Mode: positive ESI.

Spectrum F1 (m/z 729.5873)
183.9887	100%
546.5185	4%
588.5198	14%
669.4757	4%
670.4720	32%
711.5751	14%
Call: Best ion formula, uncertain: C41H82N2O6P+. A better scan would help confirm this. Observed at 37.9 min.

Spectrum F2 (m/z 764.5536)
184.0512	100%
480.3388	3%
524.3163	11% C28H47NO6P+
623.5192	94%
Call: Best ion formula, uncertain: C44H79NO7P+. Observed at 37.9 min.

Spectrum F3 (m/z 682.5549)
256.2252	2%
264.2325	69% C17H30NO+
490.5116	4%
502.4901	100%
503.1728	3%
504.5170	13% C34H66NO+
520.4963	36%
626.3743	2%
Call: Best ion formula, uncertain: C40H76NO7+. A better scan would help confirm this. Observed at 38.4 min.

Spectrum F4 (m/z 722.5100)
184.0421	9%
185.0330	3%
359.2404	31%
361.3229	3%
362.2498	9%
364.2569	100% C18H39NO4P+
581.4919	2%
598.5045	3%
704.5454	17%
Call: Best ion formula, uncertain: C41H73NO7P+. Observed at 38.8 min.

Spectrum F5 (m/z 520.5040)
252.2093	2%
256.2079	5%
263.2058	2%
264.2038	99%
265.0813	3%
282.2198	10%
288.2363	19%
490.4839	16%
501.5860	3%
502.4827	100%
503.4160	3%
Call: Best ion formula, uncertain: C34H66NO2+. A better scan would help confirm this. Some main peaks are unassigned, so the spectrum may be mixed. Observed at 38.9 min.

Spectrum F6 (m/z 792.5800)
184.0345	52% C4H11NO5P+
607.5613	4%
649.5668	8%
650.5569	12% C40H77NO3P+
651.5270	100%
652.2886	5%
Call: Best ion formula, uncertain: C46H83NO7P+. Likely class: Glycerophospholipids. Observed at 39.2 min.

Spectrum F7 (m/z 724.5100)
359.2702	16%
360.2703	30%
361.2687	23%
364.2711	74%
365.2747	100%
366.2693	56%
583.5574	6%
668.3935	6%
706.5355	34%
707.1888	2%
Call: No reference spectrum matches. Tentative formulas, best first: C37H75NO10P+, score 0.08. Observed at 39.2 min.

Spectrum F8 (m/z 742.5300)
184.0076	14%
599.5353	9% C38H72NaO3+
600.5684	13% C38H75NNaO2+
601.5207	100% C37H70NaO4+
602.2493	4%
683.4542	5% C36H69NaO8P+
Call: Best ion formula, uncertain: C39H78NNaO8P+. A better scan would help confirm this. Observed at 39.6 min.

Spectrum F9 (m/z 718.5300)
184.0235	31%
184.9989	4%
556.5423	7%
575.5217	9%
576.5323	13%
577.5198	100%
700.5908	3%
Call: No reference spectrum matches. Tentative formulas, best first: C39H77NO8P+, score 0.16. Observed at 39.7 min.

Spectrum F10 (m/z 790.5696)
184.0072	100%
184.8665	2%
480.3273	3%
550.3358	14%
605.5472	13% C39H73O4+
649.5081	57%
650.1221	2%
Call: Best ion formula, uncertain: C46H81NO7P+. A better scan would help confirm this. Observed at 39.8 min.

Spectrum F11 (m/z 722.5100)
184.0135	8% C7H7NO3P+
185.0053	3%
359.2422	32%
364.2148	100%
364.9524	4%
704.5150	16%
Call: Best ion formula, uncertain: C41H73NO7P+. A better scan would help confirm this. Observed at 39.9 min.

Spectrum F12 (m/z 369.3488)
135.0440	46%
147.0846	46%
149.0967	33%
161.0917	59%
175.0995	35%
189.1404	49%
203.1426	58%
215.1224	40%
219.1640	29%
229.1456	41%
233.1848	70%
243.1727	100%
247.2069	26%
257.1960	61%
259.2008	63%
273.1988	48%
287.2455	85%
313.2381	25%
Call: Best ion formula, uncertain: C27H45+. A better scan would help confirm this. Some main peaks are unassigned, so the spectrum may be mixed. Observed at 40.0 min.

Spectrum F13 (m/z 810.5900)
184.0227	100% C7H6NO5+
185.0244	13%
186.0285	3%
528.2686	5% C26H43NO8P+
625.5546	3%
669.5588	5%
Call: Best ion formula, uncertain: C46H85NO8P+. Observed at 40.2 min.

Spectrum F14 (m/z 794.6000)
183.9951	100%
184.9854	20% C3H6O7P+
185.9977	6%
611.5071	3%
651.5474	4%
652.5372	6% C39H75NO4P+
653.5374	49%
735.5013	10%
Call: Best ion formula, uncertain: C46H85NO7P+. A better scan would help confirm this. Observed at 40.4 min.

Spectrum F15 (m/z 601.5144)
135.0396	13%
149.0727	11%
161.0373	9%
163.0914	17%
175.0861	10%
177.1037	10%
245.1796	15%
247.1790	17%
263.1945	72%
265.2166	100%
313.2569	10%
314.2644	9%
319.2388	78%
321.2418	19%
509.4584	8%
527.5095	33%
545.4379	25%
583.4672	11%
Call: Best ion formula, uncertain: C39H69O4+. A better scan would help confirm this. Observed at 40.6 min.

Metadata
Source: Homo sapiens
Acquired on: LTQ Orbitrap Velos
Preparation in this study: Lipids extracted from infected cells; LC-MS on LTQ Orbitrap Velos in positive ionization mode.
Strain: 2B4
Dose: MOI 5
Method: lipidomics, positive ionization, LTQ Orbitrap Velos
Material: cells
Treatment: icSARS-CoV delta ORF6 mutant infection
Time: 72 h post-infection
Dataset: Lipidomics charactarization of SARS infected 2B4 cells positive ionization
Keywords: proteomics
